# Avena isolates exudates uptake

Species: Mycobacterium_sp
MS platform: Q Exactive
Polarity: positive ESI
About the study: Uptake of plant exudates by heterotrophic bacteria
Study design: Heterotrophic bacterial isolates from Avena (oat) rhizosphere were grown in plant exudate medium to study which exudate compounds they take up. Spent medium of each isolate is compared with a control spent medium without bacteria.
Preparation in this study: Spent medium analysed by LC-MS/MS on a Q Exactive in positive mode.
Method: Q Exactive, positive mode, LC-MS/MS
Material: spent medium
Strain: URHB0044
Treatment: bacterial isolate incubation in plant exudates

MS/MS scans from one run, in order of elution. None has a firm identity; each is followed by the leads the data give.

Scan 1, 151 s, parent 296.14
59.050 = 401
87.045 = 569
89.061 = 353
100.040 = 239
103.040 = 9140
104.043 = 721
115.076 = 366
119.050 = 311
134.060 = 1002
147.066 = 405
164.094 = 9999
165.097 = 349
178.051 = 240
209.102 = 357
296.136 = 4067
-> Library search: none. No formula scored well. Low-mass fragments fit 87.045 C4H7O2+.

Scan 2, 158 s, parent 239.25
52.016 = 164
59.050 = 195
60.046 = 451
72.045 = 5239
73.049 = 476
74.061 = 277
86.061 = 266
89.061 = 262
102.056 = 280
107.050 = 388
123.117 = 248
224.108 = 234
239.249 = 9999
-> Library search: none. No formula scored well.

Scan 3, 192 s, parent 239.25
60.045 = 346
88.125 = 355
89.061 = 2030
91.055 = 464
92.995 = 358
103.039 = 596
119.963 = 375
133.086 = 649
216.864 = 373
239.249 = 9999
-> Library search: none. No formula scored well.

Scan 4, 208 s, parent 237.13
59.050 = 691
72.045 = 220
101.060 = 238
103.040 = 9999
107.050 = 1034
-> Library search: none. No formula scored well. Low-mass fragments fit 59.050 C3H7O+.

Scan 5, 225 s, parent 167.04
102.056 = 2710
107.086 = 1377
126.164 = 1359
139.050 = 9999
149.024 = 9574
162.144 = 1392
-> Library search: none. No formula scored well.

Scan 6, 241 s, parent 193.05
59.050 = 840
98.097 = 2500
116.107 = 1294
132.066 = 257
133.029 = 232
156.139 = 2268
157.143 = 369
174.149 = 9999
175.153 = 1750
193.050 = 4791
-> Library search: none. No formula scored well. Low-mass fragments fit 59.050 C3H7O+.

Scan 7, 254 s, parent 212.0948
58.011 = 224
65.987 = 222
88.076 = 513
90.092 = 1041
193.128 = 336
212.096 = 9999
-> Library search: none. No formula scored well. Low-mass fragments fit 90.092 C4H12NO+, 88.076 C4H10NO+.

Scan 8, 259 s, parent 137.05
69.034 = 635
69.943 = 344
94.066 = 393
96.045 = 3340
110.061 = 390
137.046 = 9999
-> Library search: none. No formula scored well. Low-mass fragments fit 96.045 C5H6NO+.

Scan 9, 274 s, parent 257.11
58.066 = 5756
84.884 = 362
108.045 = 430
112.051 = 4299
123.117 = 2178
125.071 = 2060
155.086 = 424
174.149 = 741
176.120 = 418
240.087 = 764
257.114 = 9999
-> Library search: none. No formula scored well. Low-mass fragments fit 155.086 C12H11+, 58.066 C3H8N+.

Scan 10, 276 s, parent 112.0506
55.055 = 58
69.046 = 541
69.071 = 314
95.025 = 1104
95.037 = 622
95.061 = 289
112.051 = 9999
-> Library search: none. No formula scored well. Low-mass fragments fit 95.025 C4H3N2O+, 69.046 C3H5N2+.

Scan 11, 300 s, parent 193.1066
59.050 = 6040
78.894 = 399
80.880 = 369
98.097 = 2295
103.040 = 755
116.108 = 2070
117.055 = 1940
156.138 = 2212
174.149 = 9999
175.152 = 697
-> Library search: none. No formula scored well. Low-mass fragments fit 117.055 C5H9O3+, 116.108 C6H14NO+, 103.040 C4H7O3+, 98.097 C6H12N+, 59.050 C3H7O+.

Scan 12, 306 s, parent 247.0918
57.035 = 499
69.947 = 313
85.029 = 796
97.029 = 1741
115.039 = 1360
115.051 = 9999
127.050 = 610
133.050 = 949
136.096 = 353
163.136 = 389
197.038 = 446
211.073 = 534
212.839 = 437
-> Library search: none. No formula scored well. Low-mass fragments fit 127.050 C5H7N2O2+, 115.039 C5H7O3+, 97.029 C5H5O2+, 85.029 C4H5O2+.

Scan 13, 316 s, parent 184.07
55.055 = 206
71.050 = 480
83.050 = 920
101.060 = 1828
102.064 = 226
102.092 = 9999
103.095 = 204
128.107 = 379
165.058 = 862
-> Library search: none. No formula scored well.

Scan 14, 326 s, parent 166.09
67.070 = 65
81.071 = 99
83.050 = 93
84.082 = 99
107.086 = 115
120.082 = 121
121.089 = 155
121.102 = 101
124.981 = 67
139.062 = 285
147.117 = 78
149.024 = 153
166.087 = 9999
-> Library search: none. No formula scored well.

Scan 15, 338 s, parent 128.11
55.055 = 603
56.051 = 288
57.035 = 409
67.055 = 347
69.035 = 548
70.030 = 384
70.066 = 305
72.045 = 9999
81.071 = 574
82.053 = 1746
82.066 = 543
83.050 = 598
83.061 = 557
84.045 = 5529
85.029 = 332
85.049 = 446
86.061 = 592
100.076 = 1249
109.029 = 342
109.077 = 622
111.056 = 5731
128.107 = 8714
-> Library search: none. No formula scored well. Low-mass fragments fit 69.035 C4H5O+, 55.055 C4H7+.

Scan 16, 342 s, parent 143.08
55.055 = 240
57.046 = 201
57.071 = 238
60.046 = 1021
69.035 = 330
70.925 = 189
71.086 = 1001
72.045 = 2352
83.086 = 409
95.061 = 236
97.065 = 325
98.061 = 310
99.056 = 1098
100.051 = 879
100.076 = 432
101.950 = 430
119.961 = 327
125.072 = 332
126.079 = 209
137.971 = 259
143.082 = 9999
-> Possibly a dimer of the ion at 72.045. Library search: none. No formula scored well. Low-mass fragments fit 99.056 C4H7N2O+, 60.046 C2H6NO+.
